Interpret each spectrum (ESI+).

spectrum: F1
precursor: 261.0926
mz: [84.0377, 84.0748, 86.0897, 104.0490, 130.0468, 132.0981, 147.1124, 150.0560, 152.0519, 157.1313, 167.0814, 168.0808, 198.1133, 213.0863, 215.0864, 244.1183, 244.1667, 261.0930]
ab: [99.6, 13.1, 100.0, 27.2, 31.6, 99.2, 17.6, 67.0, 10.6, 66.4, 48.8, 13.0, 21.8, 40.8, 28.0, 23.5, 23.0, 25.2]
Precursor loses CH2O2 to 215.0864. No formula scored well. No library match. tR 57 s.

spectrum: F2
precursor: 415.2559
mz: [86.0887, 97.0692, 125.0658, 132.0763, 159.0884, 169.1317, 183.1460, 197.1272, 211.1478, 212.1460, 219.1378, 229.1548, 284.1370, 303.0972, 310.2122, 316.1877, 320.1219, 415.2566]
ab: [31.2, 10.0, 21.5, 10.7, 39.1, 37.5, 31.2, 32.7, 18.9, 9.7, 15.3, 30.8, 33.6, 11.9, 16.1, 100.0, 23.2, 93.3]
label: [null, null, null, "C4H10N3O2+", null, "C9H17N2O+", null, "C10H17N2O2+", "C16H19+", null, "C14H19O2+", "C11H21N2O3+", "C16H18N3O2+", null, "C16H28N3O3+", null, null, "precursor"]
Best ion formula, uncertain: C19H35N4O6+. Confidence 0.55. tR 91 s.

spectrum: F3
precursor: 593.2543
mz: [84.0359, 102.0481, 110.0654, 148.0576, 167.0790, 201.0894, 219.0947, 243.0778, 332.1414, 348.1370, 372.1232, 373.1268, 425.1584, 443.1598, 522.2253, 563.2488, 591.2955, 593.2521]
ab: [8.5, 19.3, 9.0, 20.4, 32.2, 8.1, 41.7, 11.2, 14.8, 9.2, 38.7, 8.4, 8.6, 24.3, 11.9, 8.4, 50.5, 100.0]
label: [null, null, null, null, "C6H12N2NaO2+", null, null, null, null, null, "C14H23NNaO9+", null, null, "C17H28N2NaO10+", "C22H35N4NaO9+•", null, null, "precursor"]
Likely formula C24H38N6O10 ([M+Na]+, ion C24H38N6NaO10+). Another ion of the same compound would help confirm this. Confidence 0.76. tR 114 s.

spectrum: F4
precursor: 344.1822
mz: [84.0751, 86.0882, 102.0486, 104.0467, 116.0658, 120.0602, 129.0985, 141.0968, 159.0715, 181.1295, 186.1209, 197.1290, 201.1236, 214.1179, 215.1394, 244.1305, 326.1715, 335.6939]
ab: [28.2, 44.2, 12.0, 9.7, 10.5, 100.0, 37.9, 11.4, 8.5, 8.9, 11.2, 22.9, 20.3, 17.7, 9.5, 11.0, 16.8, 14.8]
Best ion formula, uncertain: C15H26N3O6+. This scan alone may not settle the call. Much of the strong signal is not assigned to this ion. tR 119 s.

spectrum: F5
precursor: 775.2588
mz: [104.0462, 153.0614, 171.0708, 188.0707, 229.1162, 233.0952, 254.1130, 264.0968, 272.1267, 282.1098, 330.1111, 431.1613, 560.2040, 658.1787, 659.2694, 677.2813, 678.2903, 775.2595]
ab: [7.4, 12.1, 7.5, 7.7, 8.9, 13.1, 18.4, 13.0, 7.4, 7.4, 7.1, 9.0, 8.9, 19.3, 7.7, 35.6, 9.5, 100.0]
Precursor loses H3PO4 to 677.2813. No formula scored well. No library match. tR 125 s.

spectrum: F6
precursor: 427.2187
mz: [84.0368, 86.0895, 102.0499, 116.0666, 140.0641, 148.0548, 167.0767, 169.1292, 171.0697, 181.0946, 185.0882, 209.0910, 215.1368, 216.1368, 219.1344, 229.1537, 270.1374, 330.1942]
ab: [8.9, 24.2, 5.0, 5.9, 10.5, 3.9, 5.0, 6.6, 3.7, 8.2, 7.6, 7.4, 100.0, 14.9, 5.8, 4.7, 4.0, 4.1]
label: [null, null, null, null, null, null, null, null, null, null, null, "C10H13N2O3+", "C10H19N2O3+", "C14H18NO+", "C9H19N2O4+", "C11H21N2O3+", null, null]
Likely formula C19H30N4O7 ([M+H]+, ion C19H31N4O7+). Confidence 0.71. tR 131 s.

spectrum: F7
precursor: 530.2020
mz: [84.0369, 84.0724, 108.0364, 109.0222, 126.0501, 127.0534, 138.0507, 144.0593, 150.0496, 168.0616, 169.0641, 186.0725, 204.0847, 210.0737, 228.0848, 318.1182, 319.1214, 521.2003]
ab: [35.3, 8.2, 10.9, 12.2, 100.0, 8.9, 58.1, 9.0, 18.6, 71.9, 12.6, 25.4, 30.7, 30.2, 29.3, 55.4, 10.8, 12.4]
label: [null, null, null, null, null, null, null, null, null, null, null, null, "C8H14NO5+", null, "C10H14NO5+", "C13H20NO8+", null, null]
Composition C27H32NO10+; not identified further. Confidence 0.92. tR 132 s.

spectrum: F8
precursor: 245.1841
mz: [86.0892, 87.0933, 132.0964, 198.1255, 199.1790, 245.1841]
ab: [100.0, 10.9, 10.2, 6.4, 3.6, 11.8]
Best ion formula, uncertain: C12H25N2O3+. This scan alone may not settle the call. Much of the strong signal is not assigned to this ion. tR 135 s.

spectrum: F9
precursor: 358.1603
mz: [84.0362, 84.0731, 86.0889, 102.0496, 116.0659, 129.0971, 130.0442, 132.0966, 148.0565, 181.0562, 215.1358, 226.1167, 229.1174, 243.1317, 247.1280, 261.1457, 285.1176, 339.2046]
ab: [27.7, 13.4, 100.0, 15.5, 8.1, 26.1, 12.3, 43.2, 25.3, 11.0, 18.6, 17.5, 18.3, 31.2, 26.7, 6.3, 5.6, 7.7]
Precursor loses C5H7NO3 to 229.1174, C5H8O4 to 226.1167. No formula scored well. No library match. tR 136 s.

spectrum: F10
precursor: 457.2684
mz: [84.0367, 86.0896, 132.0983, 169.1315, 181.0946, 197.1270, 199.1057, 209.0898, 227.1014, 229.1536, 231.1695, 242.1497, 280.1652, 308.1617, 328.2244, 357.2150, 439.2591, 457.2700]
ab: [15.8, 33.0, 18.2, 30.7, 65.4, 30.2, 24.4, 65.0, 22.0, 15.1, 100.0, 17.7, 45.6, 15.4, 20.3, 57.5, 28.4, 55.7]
Precursor loses H2O to 439.2591, C5H7NO3 to 328.2244. No formula scored well. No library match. tR 146 s.

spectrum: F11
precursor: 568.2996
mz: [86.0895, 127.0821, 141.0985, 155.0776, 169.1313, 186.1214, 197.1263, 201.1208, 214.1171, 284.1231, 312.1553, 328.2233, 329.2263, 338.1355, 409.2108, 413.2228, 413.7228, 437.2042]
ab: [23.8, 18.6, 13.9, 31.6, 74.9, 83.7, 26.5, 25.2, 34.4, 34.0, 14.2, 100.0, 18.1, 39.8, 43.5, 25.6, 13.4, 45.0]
label: [null, null, null, null, null, null, "C8H15N5O+•", null, "C9H16N3O3+", "C12H18N3O5+", "C14H22N3O5+", "C16H30N3O4+", null, null, "C24H29N2O4+", "C15H33N4O9+", null, null]
Best ion formula, uncertain: C26H42N5O9+. Confidence 0.58. tR 156 s.

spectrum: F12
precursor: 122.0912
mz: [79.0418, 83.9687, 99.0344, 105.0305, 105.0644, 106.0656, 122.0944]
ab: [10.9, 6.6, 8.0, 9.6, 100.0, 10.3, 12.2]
Precursor loses NH3 to 105.0644. Small ions: 105.0644 C3H9N2O2+. No formula scored well. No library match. tR 205 s.

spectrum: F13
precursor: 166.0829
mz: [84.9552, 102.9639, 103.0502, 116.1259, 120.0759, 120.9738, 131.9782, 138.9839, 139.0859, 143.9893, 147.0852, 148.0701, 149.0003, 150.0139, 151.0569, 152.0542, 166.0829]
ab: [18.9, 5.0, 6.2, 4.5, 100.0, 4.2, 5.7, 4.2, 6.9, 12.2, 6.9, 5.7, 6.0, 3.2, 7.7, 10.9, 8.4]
Formula candidates: C4H12N3O4+ (score 0.44, explains 30%). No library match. tR 256 s.

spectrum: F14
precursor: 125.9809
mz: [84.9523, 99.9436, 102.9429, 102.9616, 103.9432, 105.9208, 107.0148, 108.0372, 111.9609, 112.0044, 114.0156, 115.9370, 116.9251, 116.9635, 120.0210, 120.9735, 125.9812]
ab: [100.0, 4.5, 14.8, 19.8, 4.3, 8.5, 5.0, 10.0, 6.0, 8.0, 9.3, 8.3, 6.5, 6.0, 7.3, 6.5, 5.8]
Likely inorganic or metal-containing ion. Confidence 0.80. tR 613 s.

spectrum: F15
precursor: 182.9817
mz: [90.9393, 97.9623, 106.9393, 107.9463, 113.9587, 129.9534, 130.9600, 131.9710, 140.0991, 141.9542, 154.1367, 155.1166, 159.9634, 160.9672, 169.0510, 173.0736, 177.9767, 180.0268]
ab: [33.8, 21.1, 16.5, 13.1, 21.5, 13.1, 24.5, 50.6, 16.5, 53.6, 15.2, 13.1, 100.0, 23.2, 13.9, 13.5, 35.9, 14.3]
Likely inorganic or metal-containing ion. This scan alone may not settle the call. Confidence 0.76. tR 676 s.

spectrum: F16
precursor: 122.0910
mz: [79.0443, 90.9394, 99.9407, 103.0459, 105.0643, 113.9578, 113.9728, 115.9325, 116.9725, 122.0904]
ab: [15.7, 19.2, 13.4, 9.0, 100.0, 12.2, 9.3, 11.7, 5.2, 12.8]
Precursor loses NH3 to 105.0643. Small ions: 105.0643 C3H9N2O2+. No formula scored well. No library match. tR 741 s.

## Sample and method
Organism listed for the study: Homo sapiens
Acquired on: maXis
Study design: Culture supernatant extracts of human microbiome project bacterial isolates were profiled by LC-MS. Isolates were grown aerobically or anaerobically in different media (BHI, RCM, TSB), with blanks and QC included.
Run details: method: C18 reverse phase, positive ESI, maXis Impact HD; medium: tryptic soy broth; setting: aerobic; strain: Staphylococcus epidermidis NIH04008; material: culture supernatant; extract: SPE, 100% methanol elution
Title: HMP cultures full set
Keywords: bacteria, cultures, gut
Accession: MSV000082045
